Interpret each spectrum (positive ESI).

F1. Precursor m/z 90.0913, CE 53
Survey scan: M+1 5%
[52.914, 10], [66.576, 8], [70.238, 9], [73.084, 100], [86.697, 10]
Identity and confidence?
Composition C4H12NO+; not identified further. A better scan would help confirm this. Much of the strong signal is not assigned to this ion. RT = 1041 s

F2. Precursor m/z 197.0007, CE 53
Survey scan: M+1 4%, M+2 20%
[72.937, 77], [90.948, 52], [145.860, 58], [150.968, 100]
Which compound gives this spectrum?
Likely inorganic or metal-containing ion. RT = 1053 s

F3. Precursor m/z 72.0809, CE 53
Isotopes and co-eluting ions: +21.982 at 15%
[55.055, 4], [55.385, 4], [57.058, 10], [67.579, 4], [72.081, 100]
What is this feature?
Composition C4H10N+; not identified further. May be an in-source fragment. RT = 1053 s

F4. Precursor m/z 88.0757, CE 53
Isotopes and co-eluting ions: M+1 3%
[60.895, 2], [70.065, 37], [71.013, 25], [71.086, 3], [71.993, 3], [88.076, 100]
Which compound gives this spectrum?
Ion C4H10NO+, likely [M+H]+ of C4H9NO; structure open. RT = 1047 s.
Chance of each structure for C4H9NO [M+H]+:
  2-(1-Aziridinyl)ethanol, OCCN1CC1: 0.25
  2-aminobut-3-en-2-ol, C=CC(C)(N)O: 0.06
  (1-methylaziridin-2-yl)methanol, CN1CC1CO: 0.04
  something else: 0.65

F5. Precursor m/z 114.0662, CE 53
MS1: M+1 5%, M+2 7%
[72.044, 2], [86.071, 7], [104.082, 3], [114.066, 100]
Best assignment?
[M+H]+ of C4H7N3O, probably Creatinine, CN1CC(=O)NC1=N. RT = 1060 s.
Chance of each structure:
  Creatinine, CN1CC(=O)NC1=N as [M+H]+: 0.71
  Creatine, CN(CC(=O)O)C(=N)N as [M+H-H2O]+: 0.05
  something else: 0.24

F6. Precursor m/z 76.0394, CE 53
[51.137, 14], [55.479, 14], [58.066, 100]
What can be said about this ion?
Composition C2H6NO2+; not identified further. A better scan would help confirm this. Much of the strong signal is not assigned to this ion. RT = 1047 s

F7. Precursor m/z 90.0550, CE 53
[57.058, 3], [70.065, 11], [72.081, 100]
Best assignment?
Composition C3H8NO2+; not identified further. Much of the strong signal is not assigned to this ion. The spectrum may be mixed. RT = 1060 s

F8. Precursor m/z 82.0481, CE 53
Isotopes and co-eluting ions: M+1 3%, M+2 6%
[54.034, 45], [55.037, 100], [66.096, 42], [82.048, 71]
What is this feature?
Composition C4H5N2+; not identified further. The selected precursor is its M+1 isotope peak. RT = 1044 s

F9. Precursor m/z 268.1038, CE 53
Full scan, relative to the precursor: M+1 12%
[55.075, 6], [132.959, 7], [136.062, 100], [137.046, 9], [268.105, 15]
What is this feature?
Ion C10H14N5O4+, likely [M+H]+ of C10H13N5O4; structure open. RT = 1054 s.
Chance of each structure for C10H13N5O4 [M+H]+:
  Adenosine, Nc1ncnc2c1ncn2C1OC(CO)C(O)C1O: 0.26
  2-(6-aminopurin-9-yl)-5-methoxyoxolane-3,4-diol, COC1OC(n2cnc3c(N)ncnc32)C(O)C1O: 0.08
  2-(hydroxymethyl)-5-(2-imino-1H-purin-9-yl)oxolane-3,4-diol, N=c1nc2c(c[nH]1)ncn2C1OC(CO)C(O)C1O: 0.05
  2-(6-aminopurin-9-yl)oxane-3,4,5-triol, Nc1ncnc2c1ncn2C1OCC(O)C(O)C1O: 0.03
  something else: 0.58

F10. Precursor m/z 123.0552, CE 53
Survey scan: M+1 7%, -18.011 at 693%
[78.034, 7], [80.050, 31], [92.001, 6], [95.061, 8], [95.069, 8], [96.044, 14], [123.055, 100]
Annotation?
[M+H]+ of C6H6N2O, probably Nicotinamide, NC(=O)c1cccnc1. Class: Pyridines and derivatives. RT = 1057 s.
Chance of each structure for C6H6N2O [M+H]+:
  Nicotinamide, NC(=O)c1cccnc1: 0.87
  Isonicotinamide, NC(=O)c1ccncc1: 0.04
  something else: 0.09

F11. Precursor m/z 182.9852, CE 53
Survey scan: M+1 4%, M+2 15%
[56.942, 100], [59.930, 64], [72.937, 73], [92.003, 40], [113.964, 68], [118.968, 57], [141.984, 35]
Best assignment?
Likely inorganic or metal-containing ion. RT = 1050 s

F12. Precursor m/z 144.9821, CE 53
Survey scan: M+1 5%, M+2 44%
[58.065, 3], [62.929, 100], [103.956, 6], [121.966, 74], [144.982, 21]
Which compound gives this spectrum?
Likely inorganic or metal-containing ion. RT = 1060 s

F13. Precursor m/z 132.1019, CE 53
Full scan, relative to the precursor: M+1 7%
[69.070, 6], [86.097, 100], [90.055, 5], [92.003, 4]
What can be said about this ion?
[M+H]+ of C6H13NO2; a weak lead is Leucine, CC(C)CC(N)C(=O)O or something close to it. Class: Carboxylic acids and derivatives. RT = 1060 s.
Chance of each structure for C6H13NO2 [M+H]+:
  Leucine, CC(C)CC(N)C(=O)O: 0.27
  Isoleucine, CCC(C)C(N)C(=O)O: 0.10
  something else: 0.63

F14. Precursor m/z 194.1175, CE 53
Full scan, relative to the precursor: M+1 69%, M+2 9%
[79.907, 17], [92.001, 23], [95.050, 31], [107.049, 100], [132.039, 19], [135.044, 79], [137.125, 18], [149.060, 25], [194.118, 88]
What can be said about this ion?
Mass differences fit C2H7N to 149.060, C3H9N to 135.044. RT = 1041 s

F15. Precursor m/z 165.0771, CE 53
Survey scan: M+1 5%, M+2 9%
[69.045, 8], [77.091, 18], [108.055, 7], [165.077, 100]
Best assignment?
Best ion formula, uncertain: C7H9N4O+. RT = 1057 s

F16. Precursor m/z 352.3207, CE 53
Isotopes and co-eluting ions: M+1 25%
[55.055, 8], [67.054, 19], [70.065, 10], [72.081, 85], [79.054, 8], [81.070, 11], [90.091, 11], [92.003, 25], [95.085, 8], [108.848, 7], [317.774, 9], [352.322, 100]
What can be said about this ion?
[M+H]+ of C22H41NO2; a weak lead is 2-(dimethylamino)ethyl (9Z,12Z)-octadeca-9,12-dienoate, CCCCCC=CCC=CCCCCCCCC(=O)OCCN(C)C or something close to it. RT = 1051 s.
Chance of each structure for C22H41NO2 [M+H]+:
  2-(dimethylamino)ethyl (9Z,12Z)-octadeca-9,12-dienoate, CCCCCC=CCC=CCCCCCCCC(=O)OCCN(C)C: 0.54
  N-(1-hydroxybutan-2-yl)octadeca-9,12-dienamide, CCCCCC=CCC=CCCCCCCCC(=O)NC(CC)CO: 0.05
  something else: 0.41

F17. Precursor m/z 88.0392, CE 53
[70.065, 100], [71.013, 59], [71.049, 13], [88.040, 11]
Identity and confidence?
Composition C3H6NO2+; not identified further. The spectrum may be mixed. RT = 1057 s

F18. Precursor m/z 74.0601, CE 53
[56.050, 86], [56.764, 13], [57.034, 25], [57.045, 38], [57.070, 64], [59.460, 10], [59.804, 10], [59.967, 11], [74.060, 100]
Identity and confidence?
Composition C3H8NO+; not identified further. A better scan would help confirm this. The spectrum may be mixed. RT = 1053 s

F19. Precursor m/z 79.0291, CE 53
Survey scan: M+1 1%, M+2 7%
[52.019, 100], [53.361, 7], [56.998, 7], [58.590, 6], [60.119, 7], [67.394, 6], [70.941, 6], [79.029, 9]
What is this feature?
Ion C4H3N2+, likely [M+H]+ of C4H2N2; structure open. RT = 1047 s

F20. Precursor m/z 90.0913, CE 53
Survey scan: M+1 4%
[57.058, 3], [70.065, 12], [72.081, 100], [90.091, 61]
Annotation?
[M+H]+ of C4H11NO, probably Dimethylethanolamine, CN(C)CCO. Class: Organonitrogen compounds. RT = 1060 s.
Chance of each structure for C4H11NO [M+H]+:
  Dimethylethanolamine, CN(C)CCO: 0.77
  something else: 0.23

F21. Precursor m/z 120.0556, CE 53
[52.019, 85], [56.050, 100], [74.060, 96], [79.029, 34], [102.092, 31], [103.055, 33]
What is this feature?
Composition C6H6N3+; not identified further. The spectrum may be mixed. RT = 1047 s

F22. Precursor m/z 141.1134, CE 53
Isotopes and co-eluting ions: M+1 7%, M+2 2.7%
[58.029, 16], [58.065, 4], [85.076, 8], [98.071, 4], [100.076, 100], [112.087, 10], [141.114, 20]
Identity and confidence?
Composition C6H13N4+; not identified further. RT = 1056 s

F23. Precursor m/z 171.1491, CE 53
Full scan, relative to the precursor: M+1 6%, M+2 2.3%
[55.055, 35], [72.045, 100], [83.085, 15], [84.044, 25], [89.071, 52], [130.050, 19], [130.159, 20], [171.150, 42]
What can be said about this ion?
[M+H]+ of C9H18N2O; best candidate, uncertain: 3-Cyclohexyl-1,1-dimethylurea, CN(C)C(=O)NC1CCCCC1. RT = 1044 s.
Chance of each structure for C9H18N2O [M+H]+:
  3-Cyclohexyl-1,1-dimethylurea, CN(C)C(=O)NC1CCCCC1: 0.60
  N,N,4,4,6-pentamethyl-5,6-dihydro-1,3-oxazin-2-amine, CC1CC(C)(C)N=C(N(C)C)O1: 0.10
  something else: 0.30

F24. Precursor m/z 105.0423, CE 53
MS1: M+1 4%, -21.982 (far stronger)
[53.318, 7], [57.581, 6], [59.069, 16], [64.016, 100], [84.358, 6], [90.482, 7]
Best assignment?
Best ion formula, uncertain: C4H6N2Na+. RT = 1043 s

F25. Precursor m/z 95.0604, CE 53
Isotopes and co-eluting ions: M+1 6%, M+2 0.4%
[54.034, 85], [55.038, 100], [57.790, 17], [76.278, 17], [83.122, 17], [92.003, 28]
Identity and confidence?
Composition C5H7N2+; not identified further. Much of the strong signal is not assigned to this ion. RT = 1050 s

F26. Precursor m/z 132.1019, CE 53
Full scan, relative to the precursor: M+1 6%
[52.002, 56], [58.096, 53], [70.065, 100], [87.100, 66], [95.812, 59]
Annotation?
Ion C6H14NO2+, likely [M+H]+ of C6H13NO2; structure open. Much of the strong signal is not assigned to this ion. RT = 1044 s

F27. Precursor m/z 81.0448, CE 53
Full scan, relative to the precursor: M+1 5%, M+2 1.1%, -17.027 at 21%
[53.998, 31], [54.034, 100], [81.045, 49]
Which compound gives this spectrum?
Ion C4H5N2+, likely [M+H]+ of C4H4N2; structure open. RT = 1060 s.
Chance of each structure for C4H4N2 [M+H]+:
  Pyrimidine, c1cncnc1: 0.29
  Pyridazine, c1ccnnc1: 0.07
  Pyrazine, c1cnccn1: 0.07
  something else: 0.57

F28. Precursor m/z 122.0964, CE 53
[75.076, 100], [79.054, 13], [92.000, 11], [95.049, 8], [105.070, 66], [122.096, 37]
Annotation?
Composition C8H12N+; not identified further. The spectrum may be mixed. RT = 1050 s

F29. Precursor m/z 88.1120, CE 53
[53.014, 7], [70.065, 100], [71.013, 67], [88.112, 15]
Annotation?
Composition C5H14N+; not identified further. A better scan would help confirm this. The spectrum may be mixed. RT = 1057 s

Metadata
MS platform: Thermo Q Exactive Orbitrap
Sample metadata: run type: blank
Title: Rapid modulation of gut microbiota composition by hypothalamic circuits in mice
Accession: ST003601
